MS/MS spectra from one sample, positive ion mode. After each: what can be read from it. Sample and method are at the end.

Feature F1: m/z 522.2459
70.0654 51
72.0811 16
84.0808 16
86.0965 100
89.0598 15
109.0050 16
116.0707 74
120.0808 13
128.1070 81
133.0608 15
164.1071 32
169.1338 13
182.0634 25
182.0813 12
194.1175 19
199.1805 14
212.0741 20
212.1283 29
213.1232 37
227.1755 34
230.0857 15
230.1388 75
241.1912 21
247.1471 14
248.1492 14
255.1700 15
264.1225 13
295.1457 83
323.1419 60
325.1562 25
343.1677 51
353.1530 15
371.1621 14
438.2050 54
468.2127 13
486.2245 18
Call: Best ion formula, uncertain: C25H36N3O9+. This scan alone may not settle the call. Confidence 0.53. Eluted at 2.4 min.
Peak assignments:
- 486.2245 C25H32N3O7+ (2 H2O lost)
- 468.2127 C25H30N3O6+ (3 H2O lost)
- 371.1621 C23H21N3O2+•
- 325.1562 C22H19N3+•
- 264.1225 C14H18NO4+
- 255.1700 C13H23N2O3+
- 248.1492 C11H22NO5+
- 247.1471 C19H19+
- 241.1912 C13H25N2O2+
- 230.1388 C11H20NO4+
- 227.1755 C12H23N2O2+
- 213.1232 C10H17N2O3+
- 212.1283 C11H18NO3+
- 199.1805 C11H23N2O+
- 194.1175 C11H16NO2+
- 182.0813 C9H12NO3+
- 169.1338 C9H17N2O+
- 164.1071 C10H14NO+
- 133.0608 C4H9N2O3+
- 128.1070 C7H14NO+
- 120.0808 C8H10N+
- 116.0707 C5H10NO2+
- 89.0598 C4H9O2+
- 86.0965 C5H12N+
- 84.0808 C5H10N+
- 72.0811 C4H10N+
- 70.0654 C4H8N+

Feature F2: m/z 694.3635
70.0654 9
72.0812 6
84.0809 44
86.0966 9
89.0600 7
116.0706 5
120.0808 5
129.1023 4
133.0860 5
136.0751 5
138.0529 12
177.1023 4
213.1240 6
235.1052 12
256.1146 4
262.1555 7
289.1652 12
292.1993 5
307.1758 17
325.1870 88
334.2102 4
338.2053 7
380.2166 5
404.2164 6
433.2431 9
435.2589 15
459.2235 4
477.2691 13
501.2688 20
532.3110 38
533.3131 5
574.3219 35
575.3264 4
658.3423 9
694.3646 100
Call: Likely formula C31H53N5O11 ([M+Na]+, ion C31H53N5NaO11+). Confidence 0.78. Eluted at 2.4 min.
Peak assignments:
- 694.3646 C31H53N5NaO11+ (precursor)
- 459.2235 C22H35O10+
- 338.2053 C15H29N3NaO4+
- 334.2102 C16H29N3NaO3+
- 292.1993 C14H27N3NaO2+
- 235.1052 C10H16N2NaO3+
- 177.1023 C10H13N2O+
- 138.0529 C5H9NNaO2+
- 136.0751 C8H10NO+
- 129.1023 C6H13N2O+
- 120.0808 C8H10N+
- 116.0706 C5H10NO2+
- 89.0600 C4H9O2+
- 86.0966 C5H12N+
- 84.0809 C5H10N+
- 72.0812 C4H10N+
- 70.0654 C4H8N+

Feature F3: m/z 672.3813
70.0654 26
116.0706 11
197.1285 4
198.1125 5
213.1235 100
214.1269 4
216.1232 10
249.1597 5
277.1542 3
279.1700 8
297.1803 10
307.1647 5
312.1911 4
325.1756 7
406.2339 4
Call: Likely formula C31H53N5O11 ([M+H]+, ion C31H54N5O11+). This ion alone may not settle the call. Confidence 0.75. Eluted at 2.4 min.
Peak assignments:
- 406.2339 C21H32N3O5+
- 325.1756 C16H25N2O5+
- 312.1911 C15H26N3O4+
- 307.1647 C16H23N2O4+
- 297.1803 C15H25N2O4+
- 279.1700 C15H23N2O3+
- 249.1597 C14H21N2O2+
- 216.1232 C10H18NO4+
- 213.1235 C10H17N2O3+
- 198.1125 C10H16NO3+
- 116.0706 C5H10NO2+
- 70.0654 C4H8N+

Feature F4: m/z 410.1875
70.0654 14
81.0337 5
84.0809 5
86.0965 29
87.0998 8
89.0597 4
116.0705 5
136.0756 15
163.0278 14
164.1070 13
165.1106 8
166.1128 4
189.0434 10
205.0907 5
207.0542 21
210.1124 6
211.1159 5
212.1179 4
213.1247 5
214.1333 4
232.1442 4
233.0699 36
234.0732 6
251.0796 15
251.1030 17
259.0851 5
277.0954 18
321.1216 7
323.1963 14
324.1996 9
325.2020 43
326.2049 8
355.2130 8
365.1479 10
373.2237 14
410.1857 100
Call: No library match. Formula: undetermined. Low-mass fragments fit 164.1070 C10H14NO+, 136.0756 C8H10NO+, 116.0705 C5H10NO2+, 89.0597 C4H9O2+, 86.0965 C5H12N+, 84.0809 C5H10N+, 81.0337 C5H5O+, 70.0654 C4H8N+. Eluted at 2.4 min.

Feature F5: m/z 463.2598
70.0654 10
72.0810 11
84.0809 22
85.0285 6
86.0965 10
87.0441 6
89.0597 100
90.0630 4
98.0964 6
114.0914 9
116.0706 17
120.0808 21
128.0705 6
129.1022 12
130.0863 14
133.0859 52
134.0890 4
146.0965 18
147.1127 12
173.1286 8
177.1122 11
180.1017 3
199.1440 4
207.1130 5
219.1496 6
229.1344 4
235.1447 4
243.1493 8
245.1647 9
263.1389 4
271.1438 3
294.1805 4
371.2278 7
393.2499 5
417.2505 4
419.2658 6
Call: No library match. Formula: undetermined. Low-mass fragments fit 173.1286 C8H17N2O2+, 147.1127 C6H15N2O2+, 146.0965 C10H12N+, 130.0863 C6H12NO2+, 129.1022 C6H13N2O+, 128.0705 C6H10NO2+, 120.0808 C8H10N+, 116.0706 C5H10NO2+, 114.0914 C6H12NO+, 98.0964 C6H12N+, 89.0597 C4H9O2+, 87.0441 C4H7O2+, 86.0965 C5H12N+, 85.0285 C4H5O2+, 84.0809 C5H10N+, 72.0810 C4H10N+, 70.0654 C4H8N+. Eluted at 2.4 min.

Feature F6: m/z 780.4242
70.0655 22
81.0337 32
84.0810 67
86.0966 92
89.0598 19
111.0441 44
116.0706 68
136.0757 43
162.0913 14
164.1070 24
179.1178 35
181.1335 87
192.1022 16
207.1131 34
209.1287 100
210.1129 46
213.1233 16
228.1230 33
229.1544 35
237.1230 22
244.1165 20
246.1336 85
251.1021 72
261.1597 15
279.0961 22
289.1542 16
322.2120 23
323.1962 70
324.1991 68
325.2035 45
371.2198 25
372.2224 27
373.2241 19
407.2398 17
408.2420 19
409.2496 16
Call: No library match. Formula: undetermined. Low-mass fragments fit 164.1070 C10H14NO+, 136.0757 C8H10NO+, 116.0706 C5H10NO2+, 111.0441 C6H7O2+, 89.0598 C4H9O2+, 86.0966 C5H12N+, 84.0810 C5H10N+, 81.0337 C5H5O+, 70.0655 C4H8N+. Eluted at 2.4 min.

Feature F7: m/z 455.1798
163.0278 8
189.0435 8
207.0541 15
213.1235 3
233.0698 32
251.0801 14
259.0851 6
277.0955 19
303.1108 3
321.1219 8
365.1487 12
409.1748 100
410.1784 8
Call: Reads as metal adduct ion. Confidence 0.56. Eluted at 2.4 min.

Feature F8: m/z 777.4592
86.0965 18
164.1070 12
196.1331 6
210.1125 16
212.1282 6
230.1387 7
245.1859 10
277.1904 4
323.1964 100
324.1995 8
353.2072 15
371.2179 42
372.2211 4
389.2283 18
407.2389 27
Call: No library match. Formula: undetermined. Low-mass fragments fit 164.1070 C10H14NO+, 86.0965 C5H12N+. Eluted at 2.4 min.

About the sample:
Organism: Homo sapiens
Acquired on: Q Exactive
Study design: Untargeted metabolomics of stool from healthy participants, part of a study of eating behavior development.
Extract: ethanol-water (9:1)
Material: stool
Clinical group: healthy
Method: C18 RP-UHPLC, Q Exactive, positive mode
Study: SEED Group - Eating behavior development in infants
